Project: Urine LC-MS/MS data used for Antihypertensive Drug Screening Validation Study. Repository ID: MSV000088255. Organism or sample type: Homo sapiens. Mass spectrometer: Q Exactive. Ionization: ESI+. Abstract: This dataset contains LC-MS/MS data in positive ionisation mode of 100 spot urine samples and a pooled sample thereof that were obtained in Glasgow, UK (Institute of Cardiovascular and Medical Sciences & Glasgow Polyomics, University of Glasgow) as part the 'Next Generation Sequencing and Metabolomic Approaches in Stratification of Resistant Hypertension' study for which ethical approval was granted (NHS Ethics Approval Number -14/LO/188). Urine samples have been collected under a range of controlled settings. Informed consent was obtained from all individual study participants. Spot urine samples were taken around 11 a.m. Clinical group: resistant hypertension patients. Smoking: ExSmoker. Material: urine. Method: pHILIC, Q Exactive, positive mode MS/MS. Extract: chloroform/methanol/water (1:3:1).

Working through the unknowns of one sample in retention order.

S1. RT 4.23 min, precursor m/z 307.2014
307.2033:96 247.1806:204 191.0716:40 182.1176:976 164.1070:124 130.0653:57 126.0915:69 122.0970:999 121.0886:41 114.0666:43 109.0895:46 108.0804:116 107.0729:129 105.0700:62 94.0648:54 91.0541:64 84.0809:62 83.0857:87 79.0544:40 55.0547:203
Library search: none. No confident formula. Small ions: 164.1070 C10H14NO+, 130.0653 C9H8N+, 126.0915 C7H12NO+, 108.0804 C7H10N+, 105.0700 C8H9+, 94.0648 C6H8N+, 91.0541 C7H7+, 84.0809 C5H10N+, 83.0857 C6H11+, 55.0547 C4H7+.

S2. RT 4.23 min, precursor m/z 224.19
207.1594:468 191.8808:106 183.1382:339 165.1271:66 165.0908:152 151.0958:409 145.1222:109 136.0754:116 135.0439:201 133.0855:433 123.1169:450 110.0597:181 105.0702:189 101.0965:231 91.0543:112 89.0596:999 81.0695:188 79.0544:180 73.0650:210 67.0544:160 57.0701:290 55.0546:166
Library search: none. No confident formula.

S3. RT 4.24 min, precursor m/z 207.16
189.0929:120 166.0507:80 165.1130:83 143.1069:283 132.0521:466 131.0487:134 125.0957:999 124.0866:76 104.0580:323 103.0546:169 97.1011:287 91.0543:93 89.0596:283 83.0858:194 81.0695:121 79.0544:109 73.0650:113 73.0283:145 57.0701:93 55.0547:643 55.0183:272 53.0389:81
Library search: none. No confident formula. Small ions: 124.0866 C6H10N3+, 89.0596 C4H9O2+, 73.0650 C4H9O+, 57.0701 C4H9+. Commonly read as 89.0596 (polyethylene glycol unit), though other structures fit.

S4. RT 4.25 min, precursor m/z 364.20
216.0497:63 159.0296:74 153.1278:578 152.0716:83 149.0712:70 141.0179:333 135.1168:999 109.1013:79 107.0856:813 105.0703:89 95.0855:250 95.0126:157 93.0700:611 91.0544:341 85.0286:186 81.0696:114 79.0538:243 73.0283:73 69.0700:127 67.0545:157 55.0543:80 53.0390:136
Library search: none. No confident formula. Small ions: 153.1278 C10H17O+, 135.1168 C10H15+, 109.1013 C8H13+, 107.0856 C8H11+, 105.0703 C8H9+, 95.0855 C7H11+, 95.0126 C5H3O2+, 93.0700 C7H9+, 91.0544 C7H7+, 85.0286 C4H5O2+, 81.0696 C6H9+, 79.0538 C6H7+, 73.0283 C3H5O2+, 69.0700 C5H9+, 67.0545 C5H7+, 55.0543 C4H7+, 53.0390 C4H5+. Commonly read as 91.0544 (benzyl or tropylium), though other structures fit.

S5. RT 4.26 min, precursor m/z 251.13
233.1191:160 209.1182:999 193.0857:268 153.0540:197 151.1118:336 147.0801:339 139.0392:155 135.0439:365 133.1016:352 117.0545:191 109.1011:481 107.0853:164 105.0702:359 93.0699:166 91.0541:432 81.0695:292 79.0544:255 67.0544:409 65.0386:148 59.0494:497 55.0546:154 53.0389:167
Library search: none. No confident formula. Small ions: 133.1016 C10H13+, 117.0545 C5H9O3+, 109.1011 C8H13+, 107.0853 C8H11+, 105.0702 C8H9+, 93.0699 C7H9+, 91.0541 C7H7+, 81.0695 C6H9+, 79.0544 C6H7+, 67.0544 C5H7+, 65.0386 C5H5+, 59.0494 C3H7O+, 55.0546 C4H7+, 53.0389 C4H5+. Commonly read as 91.0541 (benzyl or tropylium), though other structures fit.

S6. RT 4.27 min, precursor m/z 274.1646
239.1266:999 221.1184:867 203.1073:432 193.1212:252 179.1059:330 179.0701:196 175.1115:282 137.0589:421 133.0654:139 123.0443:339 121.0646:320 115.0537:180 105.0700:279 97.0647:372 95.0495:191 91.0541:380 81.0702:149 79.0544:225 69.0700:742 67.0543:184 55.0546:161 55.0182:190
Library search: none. No confident formula. Small ions: 97.0647 C6H9O+, 95.0495 C6H7O+, 81.0702 C6H9+, 79.0544 C6H7+, 69.0700 C5H9+, 67.0543 C5H7+, 55.0546 C4H7+, 55.0182 C3H3O+.

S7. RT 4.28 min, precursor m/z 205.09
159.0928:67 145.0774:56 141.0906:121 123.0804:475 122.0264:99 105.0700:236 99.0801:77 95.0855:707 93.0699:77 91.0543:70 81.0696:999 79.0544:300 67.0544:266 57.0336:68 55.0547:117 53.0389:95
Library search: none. No confident formula. Small ions: 141.0906 C8H13O2+, 99.0801 C6H11O+, 95.0855 C7H11+, 81.0696 C6H9+, 67.0544 C5H7+, 57.0336 C3H5O+, 55.0547 C4H7+, 53.0389 C4H5+.

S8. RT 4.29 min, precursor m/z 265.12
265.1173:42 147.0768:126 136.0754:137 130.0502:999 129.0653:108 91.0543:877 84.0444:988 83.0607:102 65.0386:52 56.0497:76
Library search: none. No confident formula. Small ions: 147.0768 C5H11N2O3+, 136.0754 C8H10NO+, 130.0502 C5H8NO3+, 91.0543 C7H7+, 84.0444 C4H6NO+, 83.0607 C4H7N2+, 65.0386 C5H5+, 56.0497 C3H6N+. Commonly read as 91.0543 (benzyl or tropylium), 84.0444 (glutamate or glutamine fragment), though other structures fit.

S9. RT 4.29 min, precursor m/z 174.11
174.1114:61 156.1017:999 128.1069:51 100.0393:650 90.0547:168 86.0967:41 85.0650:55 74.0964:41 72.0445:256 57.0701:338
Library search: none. No confident formula. Small ions: 100.0393 C4H6NO2+.

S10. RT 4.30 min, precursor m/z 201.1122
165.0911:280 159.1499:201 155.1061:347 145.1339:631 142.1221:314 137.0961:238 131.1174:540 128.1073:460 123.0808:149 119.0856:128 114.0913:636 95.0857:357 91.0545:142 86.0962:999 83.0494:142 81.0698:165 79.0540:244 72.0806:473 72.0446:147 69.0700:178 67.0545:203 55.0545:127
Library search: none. No confident formula. Small ions: 137.0961 C9H13O+, 131.1174 C6H15N2O+, 128.1073 C7H14NO+, 123.0808 C8H11O+, 95.0857 C7H11+, 83.0494 C5H7O+, 81.0698 C6H9+, 79.0540 C6H7+, 72.0806 C4H10N+, 69.0700 C5H9+, 67.0545 C5H7+, 55.0545 C4H7+.

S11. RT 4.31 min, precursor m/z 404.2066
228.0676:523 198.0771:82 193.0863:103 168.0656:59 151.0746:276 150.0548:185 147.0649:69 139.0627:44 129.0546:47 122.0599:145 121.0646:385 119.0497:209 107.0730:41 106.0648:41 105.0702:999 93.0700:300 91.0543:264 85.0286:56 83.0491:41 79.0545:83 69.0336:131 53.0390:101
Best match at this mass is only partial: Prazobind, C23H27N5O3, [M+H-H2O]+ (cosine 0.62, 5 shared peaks). No confident formula. Small ions: 168.0656 C8H10NO3+, 147.0649 C6H11O4+, 122.0599 C7H8NO+, 121.0646 C8H9O+, 105.0702 C8H9+, 93.0700 C7H9+, 91.0543 C7H7+, 85.0286 C4H5O2+, 79.0545 C6H7+, 69.0336 C4H5O+, 53.0390 C4H5+. Commonly read as 91.0543 (benzyl or tropylium), though other structures fit.

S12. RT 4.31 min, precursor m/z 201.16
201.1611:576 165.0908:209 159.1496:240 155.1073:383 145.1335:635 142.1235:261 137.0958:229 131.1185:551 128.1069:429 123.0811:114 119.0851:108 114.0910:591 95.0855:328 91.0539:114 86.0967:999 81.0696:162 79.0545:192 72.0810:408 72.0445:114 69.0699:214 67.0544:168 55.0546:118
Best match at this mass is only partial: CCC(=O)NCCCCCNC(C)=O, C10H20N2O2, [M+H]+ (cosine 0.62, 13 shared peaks). No confident formula. Small ions: 159.1496 C8H19N2O+, 145.1335 C7H17N2O+, 128.1069 C7H14NO+, 114.0910 C6H12NO+, 95.0855 C7H11+, 86.0967 C5H12N+, 81.0696 C6H9+, 79.0545 C6H7+, 72.0810 C4H10N+, 72.0445 C3H6NO+, 69.0699 C5H9+, 67.0544 C5H7+, 55.0546 C4H7+. Commonly read as 86.0967 (leucine or isoleucine immonium), though other structures fit.

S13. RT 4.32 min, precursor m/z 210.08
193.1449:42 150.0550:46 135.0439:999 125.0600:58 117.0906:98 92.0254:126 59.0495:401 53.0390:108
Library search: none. No confident formula. Small ions: 117.0906 C6H13O2+, 59.0495 C3H7O+, 53.0390 C4H5+.

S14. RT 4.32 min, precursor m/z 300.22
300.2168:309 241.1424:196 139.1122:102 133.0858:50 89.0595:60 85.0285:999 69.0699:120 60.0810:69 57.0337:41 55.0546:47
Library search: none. No confident formula. Small ions: 89.0595 C4H9O2+, 85.0285 C4H5O2+, 69.0699 C5H9+, 60.0810 C3H10N+. Commonly read as 85.0285 (the acylcarnitine marker), though other structures fit.

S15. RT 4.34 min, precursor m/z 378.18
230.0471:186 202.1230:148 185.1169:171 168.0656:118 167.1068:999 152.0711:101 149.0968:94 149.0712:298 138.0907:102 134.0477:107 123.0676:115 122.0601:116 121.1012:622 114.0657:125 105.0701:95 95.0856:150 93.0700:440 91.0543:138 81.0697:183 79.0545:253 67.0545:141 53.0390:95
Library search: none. No confident formula. Small ions: 168.0656 C8H10NO3+, 167.1068 C10H15O2+, 152.0711 C8H10NO2+, 122.0601 C7H8NO+, 121.1012 C9H13+, 114.0657 C4H8N3O+, 105.0701 C8H9+, 95.0856 C7H11+, 93.0700 C7H9+, 91.0543 C7H7+, 81.0697 C6H9+, 79.0545 C6H7+, 67.0545 C5H7+, 53.0390 C4H5+.

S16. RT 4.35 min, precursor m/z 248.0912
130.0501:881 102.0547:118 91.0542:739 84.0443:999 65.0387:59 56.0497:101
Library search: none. No confident formula. Small ions: 130.0501 C5H8NO3+, 102.0547 C4H8NO2+, 91.0542 C7H7+, 84.0443 C4H6NO+, 65.0387 C5H5+, 56.0497 C3H6N+. Commonly read as 91.0542 (benzyl or tropylium), 84.0443 (glutamate or glutamine fragment), though other structures fit.

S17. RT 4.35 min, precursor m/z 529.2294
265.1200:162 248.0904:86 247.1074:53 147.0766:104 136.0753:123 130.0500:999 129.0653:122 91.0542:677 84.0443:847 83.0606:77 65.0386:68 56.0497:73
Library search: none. No confident formula. Small ions: 147.0766 C5H11N2O3+, 136.0753 C8H10NO+, 130.0500 C5H8NO3+, 91.0542 C7H7+, 84.0443 C4H6NO+, 83.0606 C4H7N2+, 65.0386 C5H5+, 56.0497 C3H6N+. Commonly read as 91.0542 (benzyl or tropylium), 84.0443 (glutamate or glutamine fragment), though other structures fit.

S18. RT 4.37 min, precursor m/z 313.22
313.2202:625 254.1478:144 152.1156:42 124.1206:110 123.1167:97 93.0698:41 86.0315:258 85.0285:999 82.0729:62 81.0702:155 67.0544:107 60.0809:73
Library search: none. No confident formula. Small ions: 123.1167 C9H15+, 85.0285 C4H5O2+, 81.0702 C6H9+, 67.0544 C5H7+, 60.0809 C3H10N+. Commonly read as 85.0285 (the acylcarnitine marker), though other structures fit.

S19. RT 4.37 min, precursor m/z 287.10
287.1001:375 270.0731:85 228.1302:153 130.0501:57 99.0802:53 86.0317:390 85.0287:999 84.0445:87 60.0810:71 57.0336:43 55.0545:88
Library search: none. No confident formula. Small ions: 130.0501 C5H8NO3+, 99.0802 C6H11O+, 85.0287 C4H5O2+, 84.0445 C4H6NO+, 60.0810 C3H10N+, 55.0545 C4H7+. Commonly read as 85.0287 (the acylcarnitine marker), though other structures fit.

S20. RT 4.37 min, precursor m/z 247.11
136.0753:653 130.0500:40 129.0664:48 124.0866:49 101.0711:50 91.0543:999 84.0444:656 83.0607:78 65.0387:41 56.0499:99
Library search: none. No confident formula. Small ions: 91.0543 C7H7+, 84.0444 C4H6NO+, 83.0607 C4H7N2+, 56.0499 C3H6N+. Commonly read as 91.0543 (benzyl or tropylium), 84.0444 (glutamate or glutamine fragment), though other structures fit.

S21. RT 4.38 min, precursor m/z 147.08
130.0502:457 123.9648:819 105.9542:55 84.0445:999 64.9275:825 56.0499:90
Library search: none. No confident formula.

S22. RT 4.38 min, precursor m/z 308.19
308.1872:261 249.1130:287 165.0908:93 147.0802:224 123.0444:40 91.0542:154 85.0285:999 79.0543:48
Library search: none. No confident formula. Small ions: 91.0542 C7H7+, 85.0285 C4H5O2+. Commonly read as 91.0542 (benzyl or tropylium), though other structures fit.
